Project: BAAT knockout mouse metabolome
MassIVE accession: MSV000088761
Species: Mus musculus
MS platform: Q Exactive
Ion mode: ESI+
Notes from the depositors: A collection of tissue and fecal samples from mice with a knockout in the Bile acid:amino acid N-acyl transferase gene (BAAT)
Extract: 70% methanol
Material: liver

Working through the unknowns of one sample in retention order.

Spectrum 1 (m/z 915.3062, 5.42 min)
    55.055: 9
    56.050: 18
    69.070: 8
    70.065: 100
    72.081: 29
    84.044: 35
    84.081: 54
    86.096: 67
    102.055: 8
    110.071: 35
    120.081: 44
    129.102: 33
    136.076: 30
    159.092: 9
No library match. Formula: undetermined. Fragments with one fitting formula: 159.092 C10H11N2+, 136.076 C8H10NO+, 110.071 C5H8N3+, 102.055 C4H8NO2+, 86.096 C5H12N+, 84.081 C5H10N+, 84.044 C4H6NO+, 72.081 C4H10N+, 70.065 C4H8N+, 69.070 C5H9+, 56.050 C3H6N+, 55.055 C4H7+. Often a marker: 136.076 (tyrosine immonium), 110.071 (histidine immonium), 86.096 (leucine or isoleucine immonium); isomers are possible.

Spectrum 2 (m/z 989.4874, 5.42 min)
    55.055: 12 <C4H7+>
    56.050: 18 <C3H6N+>
    70.065: 100 <C4H8N+>
    72.081: 32 <C4H10N+>
    74.060: 10 <C3H8NO+>
    84.044: 25 <C4H6NO+>
    84.081: 49 <C5H10N+>
    86.096: 61 <C5H12N+>
    101.071: 9 <C4H9N2O+>
    102.055: 15 <C4H8NO2+>
    110.071: 28 <C5H8N3+>
    120.081: 40
    129.102: 22
    136.076: 22 <C8H10NO+>
Ion formula probably C44H69N12O12S+.
Ranked candidates for C44H68N12O12S [M+H]+: CCC(C)C1NC(=O)C(Cc2ccc(O)cc2)NC(=O)C(N)CCSCC(C(=O)N2CCCC2C(=O)NC(CC(C)C)C(=O)NCC(N)=O)NC(=O)C(CC(N)=O)NC(=O)C(CCC(N)=O)NC1=O (0.23); something else (0.77)

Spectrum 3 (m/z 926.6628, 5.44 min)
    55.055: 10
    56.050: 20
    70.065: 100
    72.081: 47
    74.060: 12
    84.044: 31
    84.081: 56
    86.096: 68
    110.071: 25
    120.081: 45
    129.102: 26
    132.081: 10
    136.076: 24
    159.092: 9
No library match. Formula: undetermined. Fragments with one fitting formula: 159.092 C10H11N2+, 136.076 C8H10NO+, 132.081 C9H10N+, 110.071 C5H8N3+, 86.096 C5H12N+, 84.081 C5H10N+, 84.044 C4H6NO+, 74.060 C3H8NO+, 72.081 C4H10N+, 70.065 C4H8N+, 56.050 C3H6N+, 55.055 C4H7+. Often a marker: 136.076 (tyrosine immonium), 110.071 (histidine immonium), 86.096 (leucine or isoleucine immonium); isomers are possible.

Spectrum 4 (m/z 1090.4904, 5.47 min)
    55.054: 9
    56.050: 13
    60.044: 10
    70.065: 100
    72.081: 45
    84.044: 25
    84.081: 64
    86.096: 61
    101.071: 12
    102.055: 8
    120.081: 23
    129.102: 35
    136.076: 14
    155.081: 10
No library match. Formula: undetermined. Fragments with one fitting formula: 155.081 C7H11N2O2+, 136.076 C8H10NO+, 102.055 C4H8NO2+, 101.071 C4H9N2O+, 86.096 C5H12N+, 84.081 C5H10N+, 84.044 C4H6NO+, 72.081 C4H10N+, 70.065 C4H8N+, 60.044 C2H6NO+, 56.050 C3H6N+, 55.054 C4H7+. Often a marker: 86.096 (leucine or isoleucine immonium), 84.081 (lysine or pipecolate immonium), 84.044 (glutamate or glutamine fragment); isomers are possible.

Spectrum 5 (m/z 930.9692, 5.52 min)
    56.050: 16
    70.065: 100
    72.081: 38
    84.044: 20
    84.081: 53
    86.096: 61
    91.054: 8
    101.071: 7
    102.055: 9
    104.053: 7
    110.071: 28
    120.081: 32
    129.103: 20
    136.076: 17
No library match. Formula: undetermined. Fragments with one fitting formula: 136.076 C8H10NO+, 110.071 C5H8N3+, 102.055 C4H8NO2+, 101.071 C4H9N2O+, 91.054 C7H7+, 86.096 C5H12N+, 84.081 C5H10N+, 84.044 C4H6NO+, 72.081 C4H10N+, 70.065 C4H8N+, 56.050 C3H6N+. Often a marker: 136.076 (tyrosine immonium), 110.071 (histidine immonium), 86.096 (leucine or isoleucine immonium); isomers are possible.

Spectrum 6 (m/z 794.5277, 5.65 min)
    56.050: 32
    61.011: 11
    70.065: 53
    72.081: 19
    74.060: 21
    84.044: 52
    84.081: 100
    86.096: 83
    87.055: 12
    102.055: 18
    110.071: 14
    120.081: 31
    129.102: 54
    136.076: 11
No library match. Formula: undetermined. Fragments with one fitting formula: 136.076 C8H10NO+, 110.071 C5H8N3+, 102.055 C4H8NO2+, 87.055 C3H7N2O+, 86.096 C5H12N+, 84.081 C5H10N+, 84.044 C4H6NO+, 74.060 C3H8NO+, 72.081 C4H10N+, 70.065 C4H8N+, 56.050 C3H6N+. Often a marker: 86.096 (leucine or isoleucine immonium), 84.081 (lysine or pipecolate immonium), 84.044 (glutamate or glutamine fragment); isomers are possible.

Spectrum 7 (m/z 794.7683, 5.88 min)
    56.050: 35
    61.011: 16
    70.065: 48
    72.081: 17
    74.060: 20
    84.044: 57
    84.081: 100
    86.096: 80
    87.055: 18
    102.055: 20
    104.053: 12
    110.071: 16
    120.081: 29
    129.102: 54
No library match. Formula: undetermined. Fragments with one fitting formula: 110.071 C5H8N3+, 102.055 C4H8NO2+, 87.055 C3H7N2O+, 86.096 C5H12N+, 84.081 C5H10N+, 84.044 C4H6NO+, 74.060 C3H8NO+, 72.081 C4H10N+, 70.065 C4H8N+, 56.050 C3H6N+. Often a marker: 110.071 (histidine immonium), 86.096 (leucine or isoleucine immonium), 84.081 (lysine or pipecolate immonium); isomers are possible.

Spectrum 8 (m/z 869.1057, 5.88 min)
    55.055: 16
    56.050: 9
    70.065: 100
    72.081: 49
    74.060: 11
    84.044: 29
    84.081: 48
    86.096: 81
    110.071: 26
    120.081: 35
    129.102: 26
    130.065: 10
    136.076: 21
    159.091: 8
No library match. Formula: undetermined. Fragments with one fitting formula: 136.076 C8H10NO+, 130.065 C9H8N+, 110.071 C5H8N3+, 86.096 C5H12N+, 84.081 C5H10N+, 84.044 C4H6NO+, 74.060 C3H8NO+, 72.081 C4H10N+, 70.065 C4H8N+, 56.050 C3H6N+, 55.055 C4H7+. Often a marker: 136.076 (tyrosine immonium), 110.071 (histidine immonium), 86.096 (leucine or isoleucine immonium); isomers are possible.

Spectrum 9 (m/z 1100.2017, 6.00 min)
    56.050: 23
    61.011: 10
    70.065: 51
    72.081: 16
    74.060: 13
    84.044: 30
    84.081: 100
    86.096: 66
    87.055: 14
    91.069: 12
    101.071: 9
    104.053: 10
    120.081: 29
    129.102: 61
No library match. Formula: undetermined. Fragments with one fitting formula: 101.071 C4H9N2O+, 87.055 C3H7N2O+, 86.096 C5H12N+, 84.081 C5H10N+, 84.044 C4H6NO+, 74.060 C3H8NO+, 72.081 C4H10N+, 70.065 C4H8N+, 56.050 C3H6N+. Often a marker: 86.096 (leucine or isoleucine immonium), 84.081 (lysine or pipecolate immonium), 84.044 (glutamate or glutamine fragment); isomers are possible.

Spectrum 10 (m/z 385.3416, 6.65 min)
    56.000: 5
    84.081: 100 <C5H10N+>
    90.011: 5
    113.088: 5
    129.102: 24
    130.086: 30 <C6H12NO2+>
    147.113: 7 <C6H15N2O2+>
    311.386: 5
    385.342: 51 <C22H45N2O3+ precursor>
Likely Lys-C16:0, CCCCCCCCCCCCCCCC(=O)NC(CCCCN)C(=O)O or a close isomer (C22H44N2O3, [M+H]+). Class: Carboxylic acids and derivatives.
Ranked candidates for C22H44N2O3 [M+H]+: Lys-C16:0, CCCCCCCCCCCCCCCC(=O)NC(CCCCN)C(=O)O (0.76); 2-amino-6-(hexadecanoylamino)hexanoic acid, CCCCCCCCCCCCCCCC(=O)NCCCCC(N)C(=O)O (0.04); something else (0.20)

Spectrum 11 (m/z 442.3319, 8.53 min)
    67.054: 8 <C5H7+>
    79.054: 18 <C6H7+>
    81.070: 11 <C6H9+>
    86.096: 100 <C5H12N+>
    91.054: 23 <C7H7+>
    91.066: 23
    95.086: 9 <C7H11+>
    105.070: 10 <C8H9+>
    107.086: 11 <C8H11+>
    119.086: 9 <C9H11+>
    132.102: 49 <C6H14NO2+>
    311.237: 8 <C22H31O+>
    367.096: 8
    442.331: 9 <C28H44NO3+ precursor>
Likely formula C28H43NO3 ([M+H]+, ion C28H44NO3+).
